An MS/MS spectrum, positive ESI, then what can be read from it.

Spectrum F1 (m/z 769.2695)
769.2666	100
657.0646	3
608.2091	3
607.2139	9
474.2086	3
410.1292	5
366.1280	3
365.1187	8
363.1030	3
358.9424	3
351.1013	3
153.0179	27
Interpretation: Tentative composition C37H46NaO16+. This spectrum alone may not be enough to confirm it. Confidence 0.56. Observed at 237 s.
Peak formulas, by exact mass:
- 769.2666 = precursor
- 607.2139 = C31H36NaO11+ loss of C6H10O5
- 365.1187 = C25H17O3+
- 363.1030 = C25H15O3+
- 351.1013 = C24H15O3+
- 153.0179 = C7H5O4+

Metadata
Organism or sample type: Acinonyx jubatus
Instrument: maXis
Study design: Fecal metabolomics of captive cheetahs, some with cheetah liver necrosis syndrome, during a diet change, plus diet and environmental samples.
Dataset: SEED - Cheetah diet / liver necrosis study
